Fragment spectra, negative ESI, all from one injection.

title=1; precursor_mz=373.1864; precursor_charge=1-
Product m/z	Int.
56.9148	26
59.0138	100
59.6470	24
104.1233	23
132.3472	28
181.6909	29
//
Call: Tentative composition C18H29O8-. Much of the strong signal is not assigned to this ion. Elutes at 25 s. Collision energy 30.

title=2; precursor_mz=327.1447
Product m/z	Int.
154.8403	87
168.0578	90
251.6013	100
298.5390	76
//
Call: Tentative composition C16H23O7-. A better scan would help confirm this. The spectrum may be mixed. Elutes at 25 s. Collision energy 30.

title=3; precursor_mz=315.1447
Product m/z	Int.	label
56.8528	17
58.7297	18
59.0138	100	C2H3O2-
65.3861	18
87.0089	21	C3H3O3-
234.6723	17
315.1439	26	C15H23O7- precursor
//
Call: Tentative composition C15H23O7-. Elutes at 24 s. Collision energy 30.

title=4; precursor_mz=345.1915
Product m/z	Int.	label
59.0138	100	C2H3O2-
68.5092	19
87.0087	20	C3H3O3-
119.4694	20
//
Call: Composition C17H29O7-; not identified further. The spectrum may be mixed. Elutes at 24 s. Collision energy 30.

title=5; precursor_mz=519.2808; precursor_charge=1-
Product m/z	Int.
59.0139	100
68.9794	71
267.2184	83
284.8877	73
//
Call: Tentative composition C25H43O11-. This ion alone may not settle the call. Much of the strong signal is not assigned to this ion. The spectrum may be mixed. Elutes at 25 s. Collision energy 30.

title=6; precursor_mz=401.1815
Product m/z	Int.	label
59.0139	100	C2H3O2-
132.0509	21
232.9934	23	C7H5O9-
253.1872	26
//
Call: Tentative composition C19H29O9-. A better scan would help confirm this. The spectrum may be mixed. Elutes at 25 s. Collision energy 30.

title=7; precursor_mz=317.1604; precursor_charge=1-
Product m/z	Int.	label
57.0346	19	C3H5O-
59.0138	100	C2H3O2-
73.0294	6	C3H5O2-
87.0087	25	C3H3O3-
87.0449	5	C4H7O2-
95.0501	9	C6H7O-
97.0657	7	C6H9O-
99.0450	43	C5H7O2-
113.0607	13	C6H9O2-
127.0405	4
129.0556	4
141.0168	9
143.0713	11	C7H11O3-
145.0508	3
190.9865	4
191.9848	7
234.9758	21
235.9739	25
257.1039	8	C12H17O6- loss of C3H8O
257.1404	9
259.1184	4	C12H19O6- loss of C3H6O
317.1602	20	C15H25O7- precursor
//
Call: Tentative composition C15H25O7-. Elutes at 24 s. Collision energy 30.

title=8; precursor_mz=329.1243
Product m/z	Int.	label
53.9472	32
59.0139	100	C2H3O2-
87.0091	32	C3H3O3-
92.9637	29
99.0454	30	C5H7O2-
174.1219	30
223.9544	33
234.0441	30
//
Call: Tentative composition C15H21O8-. A better scan would help confirm this. The spectrum may be mixed. Elutes at 25 s. Collision energy 30.

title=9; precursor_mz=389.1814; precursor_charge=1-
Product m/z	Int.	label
59.0137	100	C2H3O2-
65.0294	15
71.0135	17	C3H3O2-
87.0092	20	C3H3O3-
155.1036	20
186.0701	20
190.2385	16
248.0209	15
//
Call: Tentative composition C18H29O9-. Elutes at 25 s. Collision energy 30.

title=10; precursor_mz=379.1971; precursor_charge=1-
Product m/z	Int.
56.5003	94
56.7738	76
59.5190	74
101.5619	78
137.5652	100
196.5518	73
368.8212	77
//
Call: Tentative composition C17H31O9-. A better scan would help confirm this. Much of the strong signal is not assigned to this ion. Elutes at 25 s. Collision energy 30.

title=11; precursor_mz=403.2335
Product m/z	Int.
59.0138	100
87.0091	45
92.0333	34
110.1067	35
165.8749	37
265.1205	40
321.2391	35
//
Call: Tentative composition C20H35O8-. Much of the strong signal is not assigned to this ion. The spectrum may be mixed. Elutes at 24 s. Collision energy 30.

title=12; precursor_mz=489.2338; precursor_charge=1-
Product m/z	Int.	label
59.0138	100	C2H3O2-
61.9883	40
200.0997	38
307.2645	39
//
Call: Tentative composition C23H37O11-. This ion alone may not settle the call. The spectrum may be mixed. Elutes at 25 s. Collision energy 30.

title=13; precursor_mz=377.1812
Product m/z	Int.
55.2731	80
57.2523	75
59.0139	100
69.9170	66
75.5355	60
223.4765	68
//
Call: Tentative composition C17H29O9-. A better scan would help confirm this. Much of the strong signal is not assigned to this ion. Elutes at 24 s. Collision energy 30.

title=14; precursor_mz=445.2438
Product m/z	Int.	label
57.0347	30	C3H5O-
59.0139	100	C2H3O2-
73.9920	30
192.2322	28
231.1777	28
388.2797	34
445.2430	48	C22H37O9- precursor
//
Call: Tentative composition C22H37O9-. A better scan would help confirm this. The spectrum may be mixed. Elutes at 26 s. Collision energy 30.

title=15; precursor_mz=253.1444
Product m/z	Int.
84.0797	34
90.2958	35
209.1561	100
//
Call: Composition C14H21O4-; not identified further. A better scan would help confirm this. The spectrum may be mixed. Elutes at 26 s. Collision energy 30.

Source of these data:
Acquired on: Thermo Orbitrap ID-X Tribrid
Sample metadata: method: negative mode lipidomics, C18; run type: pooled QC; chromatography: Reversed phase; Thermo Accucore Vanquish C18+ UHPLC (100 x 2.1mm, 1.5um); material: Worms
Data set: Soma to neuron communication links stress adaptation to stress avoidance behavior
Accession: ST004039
